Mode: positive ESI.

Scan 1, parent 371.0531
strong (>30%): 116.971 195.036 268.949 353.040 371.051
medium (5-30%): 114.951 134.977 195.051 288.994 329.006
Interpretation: Reads as metal adduct ion. This scan alone may not settle the call. Estimated probability 0.76. Retention 697 s.

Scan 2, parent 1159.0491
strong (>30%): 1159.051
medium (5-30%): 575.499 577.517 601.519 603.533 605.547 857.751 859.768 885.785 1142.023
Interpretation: Composition C73H140NO8+; not identified further. Retention 699 s.

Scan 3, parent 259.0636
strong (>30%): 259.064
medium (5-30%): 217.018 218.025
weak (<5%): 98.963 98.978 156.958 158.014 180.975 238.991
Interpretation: Likely iron adduct ion: FeC13H17NO+. Estimated probability 0.67. Retention 699 s.

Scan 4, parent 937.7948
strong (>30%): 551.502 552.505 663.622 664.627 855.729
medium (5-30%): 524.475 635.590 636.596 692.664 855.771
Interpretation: Tentative composition C59H105N2O6+. This ion alone may not settle the call. Estimated probability 0.59. Retention 700 s.
Assigned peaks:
  551.502 C35H67O4+
  552.505 C37H64N2O+•
  635.590 C43H75N2O+
  663.622 C45H79N2O+
  855.729 C57H95N2O3+ (loss of C2H10O3)
  855.771 C58H99N2O2+ (loss of CH6O4)

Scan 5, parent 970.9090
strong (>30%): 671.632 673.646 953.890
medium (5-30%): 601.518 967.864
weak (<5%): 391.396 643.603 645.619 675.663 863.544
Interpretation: Tentative composition C63H120NO5+. This ion alone may not settle the call. Estimated probability 0.79. Retention 700 s.
Assigned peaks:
  601.518 C39H69O4+
  645.619 C43H81O3+
  671.632 C45H83O3+
  673.646 C45H85O3+
  953.890 C63H117O5+ (loss of NH3)

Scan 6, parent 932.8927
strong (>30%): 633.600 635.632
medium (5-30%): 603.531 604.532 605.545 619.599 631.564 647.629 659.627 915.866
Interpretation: Tentative composition C60H118NO5+. Retention 706 s.

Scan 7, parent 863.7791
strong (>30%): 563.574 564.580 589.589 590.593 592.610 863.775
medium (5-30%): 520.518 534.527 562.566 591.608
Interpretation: Composition C53H103N2O6+; not identified further. This ion alone may not settle the call. Retention 707 s.

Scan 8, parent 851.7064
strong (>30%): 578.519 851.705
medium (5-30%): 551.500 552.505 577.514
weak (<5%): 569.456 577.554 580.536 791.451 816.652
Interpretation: Composition C53H96NaO6+; not identified further. This ion alone may not settle the call. Retention 710 s.

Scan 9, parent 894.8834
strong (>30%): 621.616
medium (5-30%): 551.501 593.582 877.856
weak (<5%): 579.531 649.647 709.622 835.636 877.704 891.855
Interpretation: No formula scored well. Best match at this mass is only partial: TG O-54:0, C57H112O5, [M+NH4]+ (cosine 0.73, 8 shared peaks). Retention 712 s.

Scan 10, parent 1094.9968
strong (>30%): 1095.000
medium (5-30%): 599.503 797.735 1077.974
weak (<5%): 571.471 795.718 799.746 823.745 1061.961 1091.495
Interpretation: Tentative composition C71H132NO6+. Retention 734 s.
Assigned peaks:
  795.718 C53H95O4+
  797.735 C53H97O4+
  799.746 C52H97NO4+•
  1077.974 C71H129O6+ (loss of NH3)
  1095.000 C71H132NO6+ precursor

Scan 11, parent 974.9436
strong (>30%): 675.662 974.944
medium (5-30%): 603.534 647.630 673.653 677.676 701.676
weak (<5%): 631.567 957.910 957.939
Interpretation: Tentative composition C63H124NO5+. Retention 736 s.
Assigned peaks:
  647.630 C43H83O3+
  673.653 C45H85O3+
  675.662 C45H87O3+
  701.676 C47H89O3+
  974.944 C63H124NO5+ precursor

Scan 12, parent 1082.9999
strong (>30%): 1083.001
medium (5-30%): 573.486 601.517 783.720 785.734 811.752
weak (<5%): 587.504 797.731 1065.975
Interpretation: Tentative composition C70H132NO6+. Estimated probability 0.58. Retention 739 s.
Assigned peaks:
  601.517 C39H69O4+
  783.720 C52H95O4+
  785.734 C52H97O4+
  811.752 C54H99O4+
  1065.975 C70H129O6+ (loss of NH3)
  1083.001 C70H132NO6+ precursor

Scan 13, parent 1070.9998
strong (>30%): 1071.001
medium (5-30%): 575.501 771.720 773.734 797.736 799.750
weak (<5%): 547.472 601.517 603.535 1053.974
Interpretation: Tentative composition C69H132NO6+. Retention 747 s.
Assigned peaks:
  601.517 C39H69O4+
  603.535 C39H71O4+
  771.720 C51H95O4+
  773.734 C51H97O4+
  797.736 C53H97O4+
  799.750 C53H99O4+
  1053.974 C69H129O6+ (loss of NH3)
  1071.001 C69H132NO6+ precursor

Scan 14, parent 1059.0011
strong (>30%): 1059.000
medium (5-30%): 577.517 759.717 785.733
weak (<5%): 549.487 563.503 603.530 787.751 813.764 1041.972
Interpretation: Tentative composition C68H132NO6+. Retention 752 s.

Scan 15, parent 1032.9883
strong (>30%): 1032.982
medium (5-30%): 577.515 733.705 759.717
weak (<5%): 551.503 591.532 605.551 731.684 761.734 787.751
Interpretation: Composition C66H130NO6+; not identified further. Estimated probability 0.92. Retention 754 s.
Assigned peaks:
  577.515 C37H69O4+
  591.532 C38H71O4+
  605.551 C39H73O4+
  733.705 C48H93O4+
  761.734 C50H97O4+
  787.751 C52H99O4+
  1032.982 C66H130NO6+ precursor

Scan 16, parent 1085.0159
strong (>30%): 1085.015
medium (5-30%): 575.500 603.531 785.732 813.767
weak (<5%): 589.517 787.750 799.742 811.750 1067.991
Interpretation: Tentative composition C70H134NO6+. Retention 756 s.

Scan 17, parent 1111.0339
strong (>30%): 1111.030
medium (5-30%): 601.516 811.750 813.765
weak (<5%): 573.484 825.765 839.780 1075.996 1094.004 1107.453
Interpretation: Tentative composition C72H136NO6+. Retention 763 s.
Assigned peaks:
  811.750 C54H99O4+
  813.765 C54H101O4+
  839.780 C56H103O4+
  1094.004 C72H133O6+ (loss of NH3)
  1111.030 C72H136NO6+ precursor

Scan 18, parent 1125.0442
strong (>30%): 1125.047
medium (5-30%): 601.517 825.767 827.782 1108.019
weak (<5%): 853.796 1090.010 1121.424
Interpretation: Tentative composition C73H138NO6+. Retention 775 s.
Assigned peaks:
  825.767 C55H101O4+
  827.782 C55H103O4+
  1108.019 C73H135O6+ (loss of NH3)
  1125.047 C73H138NO6+ precursor

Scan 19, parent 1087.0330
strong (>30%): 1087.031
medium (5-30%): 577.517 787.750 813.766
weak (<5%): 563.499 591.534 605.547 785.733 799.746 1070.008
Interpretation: Likely formula C70H132O6 ([M+NH4]+, ion C70H136NO6+). Class: Glycerolipids. Estimated probability 0.83. Retention 780 s.
Assigned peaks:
  605.547 C39H73O4+
  787.750 C52H99O4+
  813.766 C54H101O4+
  1070.008 C70H133O6+ (loss of NH3)
  1087.031 C70H136NO6+ precursor

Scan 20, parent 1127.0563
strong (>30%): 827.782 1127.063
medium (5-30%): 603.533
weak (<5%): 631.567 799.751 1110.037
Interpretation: Tentative composition C73H140NO6+. Retention 797 s.
Assigned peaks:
  827.782 C55H103O4+
  1110.037 C73H137O6+ (loss of NH3)
  1127.063 C73H140NO6+ precursor

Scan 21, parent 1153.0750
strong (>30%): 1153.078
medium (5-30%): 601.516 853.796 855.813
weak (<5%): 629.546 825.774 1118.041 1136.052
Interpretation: Tentative composition C75H142NO6+. Retention 808 s.
Assigned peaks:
  825.774 C55H101O4+
  853.796 C57H105O4+
  855.813 C57H107O4+
  1136.052 C75H139O6+ (loss of NH3)
  1153.078 C75H142NO6+ precursor

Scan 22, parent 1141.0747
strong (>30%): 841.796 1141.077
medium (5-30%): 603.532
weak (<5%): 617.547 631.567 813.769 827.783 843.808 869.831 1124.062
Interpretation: Tentative composition C74H142NO6+. Retention 816 s.
Assigned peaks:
  631.567 C41H75O4+
  813.769 C54H101O4+
  827.783 C55H103O4+
  841.796 C56H105O4+
  1124.062 C74H139O6+ (loss of NH3)
  1141.077 C74H142NO6+ precursor

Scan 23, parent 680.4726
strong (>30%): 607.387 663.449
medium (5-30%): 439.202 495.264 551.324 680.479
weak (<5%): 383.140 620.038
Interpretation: Losses from the precursor: NH3 to 663.449. Ranked ion formulas (unconfirmed): C35H70NO9S+, score 0.37. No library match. Retention 858 s.

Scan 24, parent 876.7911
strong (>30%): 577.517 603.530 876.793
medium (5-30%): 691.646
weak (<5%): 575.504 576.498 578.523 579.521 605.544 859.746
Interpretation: Tentative composition C55H104NO6+. Retention 938 s.

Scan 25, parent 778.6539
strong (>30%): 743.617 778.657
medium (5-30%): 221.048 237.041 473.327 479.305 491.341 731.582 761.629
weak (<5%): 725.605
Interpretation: Losses from the precursor: NH3 to 761.629, H2O + NH3 to 743.617. No formula scored well. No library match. Retention 997 s.

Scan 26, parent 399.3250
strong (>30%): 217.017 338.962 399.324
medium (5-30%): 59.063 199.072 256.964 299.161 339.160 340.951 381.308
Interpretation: Tentative composition C27H43O2+. This spectrum alone may not be enough to confirm it. Much of the strong signal is not assigned to this ion. Retention 1028 s.

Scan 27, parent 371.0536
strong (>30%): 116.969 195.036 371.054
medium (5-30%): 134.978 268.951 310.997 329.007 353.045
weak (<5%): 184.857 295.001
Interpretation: Reads as metal adduct ion. Estimated probability 0.78. Retention 1072 s.

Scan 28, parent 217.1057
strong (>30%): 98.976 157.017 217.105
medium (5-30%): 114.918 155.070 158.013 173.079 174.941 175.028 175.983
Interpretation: Tentative composition C10H17O5+. This spectrum alone may not be enough to confirm it. Retention 1102 s.

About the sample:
Organism: Mus musculus
Genotype: db/m control
Method: positive ion mode
Material: Sciatic Nerve
Health: control
Title: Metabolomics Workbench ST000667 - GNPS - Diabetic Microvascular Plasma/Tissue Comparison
